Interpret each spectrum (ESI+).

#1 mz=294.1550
230.139 / 100 (C11H20NO4+ (loss of CH2O2 + H2O))
86.096 / 96 (C5H12N+)
87.031 / 83
88.039 / 57 (C3H6NO2+)
98.096 / 48 (C6H12N+)
212.129 / 36 (C11H18NO3+ (loss of CH6O4))
161.067 / 34
112.039 / 29 (C5H6NO2+)
128.107 / 29 (C7H14NO+)
97.028 / 25 (C5H5O2+)
143.058 / 25
85.027 / 24 (C4H5O2+)
164.105 / 18
213.131 / 17
258.133 / 17 (C12H20NO5+ (loss of 2 H2O))
87.099 / 16
59.036 / 14
69.070 / 14 (C5H9+)
56.049 / 13 (C3H6N+)
182.114 / 13
99.044 / 13 (C5H7O2+)
81.033 / 13 (C5H5O+)
132.102 / 12 (C6H14NO2+)
169.102 / 8
83.049 / 8 (C5H7O+)
168.102 / 8 (C9H14NO2+)
57.031 / 8
58.028 / 8 (C2H4NO+)
Annotation: C12H24NO7+; most likely C12H23NO7 as [M+H]+. No structure assigned. (p = 0.90). Eluted at 36 s.
Ranked candidates for C12H23NO7 [M+H]+: CC(C)CC(NC(C=O)C(O)C(O)C(O)CO)C(=O)O (15%) | CCC(C)C(NC(C=O)C(O)C(O)C(O)CO)C(=O)O (in silico) (5%) | other (80%)

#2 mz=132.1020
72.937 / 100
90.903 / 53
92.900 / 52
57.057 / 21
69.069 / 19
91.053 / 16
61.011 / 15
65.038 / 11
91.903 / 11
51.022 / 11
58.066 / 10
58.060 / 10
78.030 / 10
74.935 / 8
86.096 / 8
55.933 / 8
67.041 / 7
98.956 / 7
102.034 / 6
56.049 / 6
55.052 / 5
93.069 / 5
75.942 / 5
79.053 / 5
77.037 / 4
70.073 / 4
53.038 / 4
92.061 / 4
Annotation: C6H14NO2+; most likely C6H13NO2 as [M+H]+. No structure assigned. Much of the strong signal is not assigned to this ion. Eluted at 43 s.

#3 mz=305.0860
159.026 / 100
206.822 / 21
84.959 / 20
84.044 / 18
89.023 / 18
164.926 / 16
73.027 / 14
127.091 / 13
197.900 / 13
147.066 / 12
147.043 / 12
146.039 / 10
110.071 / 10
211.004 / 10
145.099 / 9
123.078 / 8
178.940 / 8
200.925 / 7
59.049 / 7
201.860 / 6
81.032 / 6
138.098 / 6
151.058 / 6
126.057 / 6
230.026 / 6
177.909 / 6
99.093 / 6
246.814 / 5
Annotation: Small ions: 89.023 C3H5O3+, 84.044 C4H6NO+, 59.049 C3H7O+. Often a marker: 84.044 (glutamate or glutamine fragment); isomers are possible. Eluted at 44 s.

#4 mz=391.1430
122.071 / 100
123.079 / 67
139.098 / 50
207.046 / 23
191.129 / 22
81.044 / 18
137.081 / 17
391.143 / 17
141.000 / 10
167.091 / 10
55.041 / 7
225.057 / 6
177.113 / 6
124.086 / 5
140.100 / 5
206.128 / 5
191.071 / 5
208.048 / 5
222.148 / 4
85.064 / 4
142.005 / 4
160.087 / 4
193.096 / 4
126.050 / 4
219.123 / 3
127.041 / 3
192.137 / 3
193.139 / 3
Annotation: Small ions: 81.044 C4H5N2+. Ranked ion formulas (unconfirmed): C18H23N4O4S+, score 0.35. Eluted at 47 s.

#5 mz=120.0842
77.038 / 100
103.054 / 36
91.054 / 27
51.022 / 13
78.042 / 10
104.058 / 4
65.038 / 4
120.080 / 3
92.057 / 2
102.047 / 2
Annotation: Tentative composition C5H14NS+. The call may need more than this one scan. Much of the strong signal is not assigned to this ion. Eluted at 48 s.

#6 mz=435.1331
122.071 / 100 (C6H8N3+)
417.122 / 75 (C19H21N4O5S+ (loss of H2O))
233.026 / 25 (C12H9O3S+)
435.132 / 17 (C19H23N4O6S+ (precursor))
418.127 / 17
251.037 / 16 (C12H11O4S+)
139.098 / 15 (C6H11N4+)
123.077 / 13
296.060 / 9 (C13H14NO5S+)
234.030 / 5
399.112 / 5 (C19H19N4O4S+ (loss of 2 H2O))
167.092 / 5
419.124 / 5
288.043 / 4 (C13H10N3O3S+)
389.127 / 3
150.065 / 3
308.058 / 3
81.044 / 2
269.047 / 2
122.114 / 2
400.113 / 2
372.097 / 2
Annotation: Tentative composition C19H23N4O6S+. (p = 0.74). Eluted at 56 s.

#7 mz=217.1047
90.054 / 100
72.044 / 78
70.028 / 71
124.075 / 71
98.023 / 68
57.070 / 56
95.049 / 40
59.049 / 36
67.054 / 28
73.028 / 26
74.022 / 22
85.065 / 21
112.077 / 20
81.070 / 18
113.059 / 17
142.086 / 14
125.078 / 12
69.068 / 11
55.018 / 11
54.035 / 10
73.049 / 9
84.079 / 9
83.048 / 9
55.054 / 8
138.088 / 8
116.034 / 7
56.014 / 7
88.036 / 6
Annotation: Small ions: 81.070 C6H9+, 72.044 C3H6NO+, 70.028 C3H4NO+, 67.054 C5H7+, 59.049 C3H7O+, 57.070 C4H9+, 56.014 C2H2NO+, 55.054 C4H7+. Eluted at 61 s.

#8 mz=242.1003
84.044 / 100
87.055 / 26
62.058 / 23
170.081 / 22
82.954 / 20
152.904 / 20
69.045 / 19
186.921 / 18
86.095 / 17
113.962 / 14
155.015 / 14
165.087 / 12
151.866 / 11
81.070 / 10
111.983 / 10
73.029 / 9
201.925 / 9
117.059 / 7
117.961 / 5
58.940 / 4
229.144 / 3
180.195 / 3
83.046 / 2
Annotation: Ion formula C9H17NNaO5+; adduct and structure open. Another ion of the same compound would help confirm this. Much of the strong signal is not assigned to this ion. Eluted at 64 s.

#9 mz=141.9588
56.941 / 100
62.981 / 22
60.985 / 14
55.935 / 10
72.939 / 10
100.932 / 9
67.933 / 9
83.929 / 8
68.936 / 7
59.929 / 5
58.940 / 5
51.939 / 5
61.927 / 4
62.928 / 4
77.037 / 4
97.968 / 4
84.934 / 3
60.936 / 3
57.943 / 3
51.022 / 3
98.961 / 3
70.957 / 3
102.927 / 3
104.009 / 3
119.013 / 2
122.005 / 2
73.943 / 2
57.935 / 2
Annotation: Reads as inorganic or metal-containing ion. (p = 0.80). Eluted at 65 s.

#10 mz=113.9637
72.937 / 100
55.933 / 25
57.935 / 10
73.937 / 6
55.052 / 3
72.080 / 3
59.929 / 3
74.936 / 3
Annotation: Reads as inorganic or metal-containing ion. (p = 0.80). Eluted at 65 s.

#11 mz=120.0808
77.038 / 100 (C6H5+ (loss of C2H5N))
103.054 / 41 (C8H7+ (loss of NH3))
91.053 / 20 (C7H7+ (loss of CH3N))
51.022 / 14 (C4H3+ (loss of C4H7N))
62.982 / 14
81.936 / 12
78.042 / 12
65.037 / 10
55.934 / 9
61.928 / 7
92.057 / 7
94.040 / 5
93.069 / 5 (C7H9+ (loss of HCN))
120.079 / 5
67.028 / 5
53.037 / 3
102.045 / 3
90.983 / 3
52.018 / 2
55.041 / 2
104.055 / 2
64.928 / 2
63.941 / 2
79.942 / 2
50.015 / 2
Annotation: Ion formula C8H10N+; adduct and structure open. This scan alone may not settle the call. (p = 0.98). Eluted at 66 s.

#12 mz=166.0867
103.055 / 100 (C8H7+ (loss of CH5NO2))
120.081 / 99 (C8H10N+ phenylalanine immonium)
77.038 / 32 (C6H5+ phenyl)
55.934 / 30
96.961 / 24
91.053 / 23
79.053 / 21 (C6H7+ (loss of C3H5NO2))
134.059 / 20 (C8H8NO+ (loss of CH4O))
121.085 / 14
93.070 / 13 (C7H9+ (loss of C2H3NO2))
104.058 / 12
51.022 / 7 (C4H3+)
83.930 / 7
81.054 / 6
83.037 / 6
92.056 / 4
107.048 / 3
80.058 / 3
132.897 / 3
78.044 / 3
94.074 / 3
95.988 / 3
105.059 / 3
94.966 / 3
122.069 / 3
84.936 / 2
98.945 / 2
53.938 / 2
Annotation: Likely Phenylalanine, NC(Cc1ccccc1)C(=O)O (C9H11NO2, [M+H]+). (p = 0.76). Eluted at 66 s.
Ranked candidates for C9H11NO2 [M+H]+: Phenylalanine, NC(Cc1ccccc1)C(=O)O (76%) | 2-amino-2-cyclohepta-2,4,6-trien-1-ylacetic acid, NC(C(=O)O)C1C=CC=CC=C1 (6%) | other (18%)

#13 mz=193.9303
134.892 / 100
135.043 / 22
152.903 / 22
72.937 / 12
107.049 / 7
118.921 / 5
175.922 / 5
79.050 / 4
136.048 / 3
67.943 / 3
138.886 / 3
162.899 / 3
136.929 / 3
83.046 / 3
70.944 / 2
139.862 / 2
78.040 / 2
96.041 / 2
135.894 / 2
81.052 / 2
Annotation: Reads as inorganic or metal-containing ion. (p = 0.80). Eluted at 77 s.

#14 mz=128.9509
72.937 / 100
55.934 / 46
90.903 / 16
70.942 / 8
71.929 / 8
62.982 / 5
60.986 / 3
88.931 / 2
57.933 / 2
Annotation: Reads as inorganic or metal-containing ion. (p = 0.80). Eluted at 99 s.

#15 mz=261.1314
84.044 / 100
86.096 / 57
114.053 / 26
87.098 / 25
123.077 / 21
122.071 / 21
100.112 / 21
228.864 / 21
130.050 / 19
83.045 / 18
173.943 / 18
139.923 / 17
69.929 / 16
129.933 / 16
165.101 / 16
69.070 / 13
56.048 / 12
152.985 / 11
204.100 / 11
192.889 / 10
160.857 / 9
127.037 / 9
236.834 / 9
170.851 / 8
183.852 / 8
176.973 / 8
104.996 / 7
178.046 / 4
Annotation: Small ions: 100.112 C6H14N+, 86.096 C5H12N+, 84.044 C4H6NO+, 69.070 C5H9+, 56.048 C3H6N+. Often a marker: 86.096 (leucine or isoleucine immonium), 84.044 (glutamate or glutamine fragment); isomers are possible. Eluted at 107 s.

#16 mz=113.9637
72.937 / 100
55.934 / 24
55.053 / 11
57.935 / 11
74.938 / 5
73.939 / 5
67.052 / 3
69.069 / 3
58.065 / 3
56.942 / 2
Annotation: Reads as inorganic or metal-containing ion. (p = 0.80). Eluted at 112 s.

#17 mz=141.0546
126.031 / 100 (C6H6O3+•)
56.942 / 98
71.012 / 73 (C3H3O2+ (loss of C4H6O))
67.935 / 29
55.018 / 24 (C3H3O+ (loss of C4H6O2))
83.930 / 16
98.033 / 12
59.930 / 10
97.027 / 10
73.017 / 9
55.933 / 9
68.934 / 8
57.035 / 8
70.040 / 7
80.025 / 7
100.929 / 7
72.016 / 7
72.936 / 7
100.955 / 6
62.982 / 6
141.053 / 6 (C7H9O3+ (precursor))
52.031 / 5
57.935 / 5
98.059 / 5
56.024 / 4
53.031 / 4
55.052 / 4
68.995 / 4
Annotation: Tentatively Ethyl maltol, CCc1occc(=O)c1O (C7H8O3, [M+H]+). (p = 0.58). Eluted at 112 s.
Ranked candidates for C7H8O3 [M+H]+: Ethyl maltol, CCc1occc(=O)c1O (58%) | COc1occc(=O)c1C (in silico) (3%) | other (39%)

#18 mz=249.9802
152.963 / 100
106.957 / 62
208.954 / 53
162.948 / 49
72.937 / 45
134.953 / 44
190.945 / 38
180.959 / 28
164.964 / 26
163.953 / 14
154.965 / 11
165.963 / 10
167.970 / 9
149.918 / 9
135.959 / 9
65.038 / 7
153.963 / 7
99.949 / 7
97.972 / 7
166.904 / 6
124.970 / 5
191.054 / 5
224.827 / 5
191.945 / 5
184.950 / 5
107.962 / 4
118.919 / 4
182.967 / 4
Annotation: Reads as inorganic or metal-containing ion. (p = 0.80). Eluted at 119 s.

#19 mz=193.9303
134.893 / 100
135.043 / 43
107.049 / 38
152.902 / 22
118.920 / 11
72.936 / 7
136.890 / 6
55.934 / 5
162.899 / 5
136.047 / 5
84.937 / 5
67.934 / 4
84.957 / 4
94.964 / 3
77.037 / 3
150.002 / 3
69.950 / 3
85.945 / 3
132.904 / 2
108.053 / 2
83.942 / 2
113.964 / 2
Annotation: Reads as inorganic or metal-containing ion. (p = 0.80). Eluted at 122 s.

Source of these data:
Organism or sample type: Mus musculus
Mass spectrometer: 1200 series LC/MSD SL
Material: co-culture of fallopian tube cells and ovarian tissue in agarose
Extract: acetonitrile
Project: Norepinephrine extraction from mouse ovary
